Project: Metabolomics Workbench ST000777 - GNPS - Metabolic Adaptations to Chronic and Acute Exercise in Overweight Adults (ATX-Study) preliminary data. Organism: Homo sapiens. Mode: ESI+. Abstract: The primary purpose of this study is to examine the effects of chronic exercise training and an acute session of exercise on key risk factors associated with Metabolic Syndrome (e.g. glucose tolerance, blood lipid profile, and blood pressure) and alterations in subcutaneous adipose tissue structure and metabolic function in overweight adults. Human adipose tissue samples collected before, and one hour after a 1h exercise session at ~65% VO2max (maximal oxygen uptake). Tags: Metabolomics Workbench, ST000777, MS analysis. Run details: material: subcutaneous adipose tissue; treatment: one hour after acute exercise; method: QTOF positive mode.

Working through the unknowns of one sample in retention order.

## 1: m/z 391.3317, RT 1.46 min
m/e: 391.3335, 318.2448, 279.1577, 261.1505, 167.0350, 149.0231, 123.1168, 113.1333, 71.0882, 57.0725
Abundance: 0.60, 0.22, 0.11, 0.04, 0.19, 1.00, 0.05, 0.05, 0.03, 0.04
By mass alone: 123.1168 C9H15+. Ranked ion formulas (unconfirmed): C22H48O3P+, score 0.13. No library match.

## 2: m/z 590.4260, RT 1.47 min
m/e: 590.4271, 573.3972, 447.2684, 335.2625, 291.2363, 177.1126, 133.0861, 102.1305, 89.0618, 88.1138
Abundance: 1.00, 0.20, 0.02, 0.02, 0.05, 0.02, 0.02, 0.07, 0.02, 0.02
ann: C31H60NO9+ precursor, C31H57O9+ loss of NH3, -, -, -, -, -, -, -, -
Tentative composition C31H60NO9+. A better scan would help confirm this.
Possible structures for C31H56O9 [M+NH4]+ (probability): 0.38 CCCCCCCCCc1ccc(OCCOCCOCCOCCOCCOCCOCCOCCO)cc1 | 0.62 none of these

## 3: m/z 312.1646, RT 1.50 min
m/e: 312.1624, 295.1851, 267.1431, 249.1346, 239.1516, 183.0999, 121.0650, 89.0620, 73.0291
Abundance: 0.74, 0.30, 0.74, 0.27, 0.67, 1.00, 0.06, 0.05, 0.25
By mass alone: 121.0650 C8H9O+, 73.0291 C3H5O2+. No formula scored well. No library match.
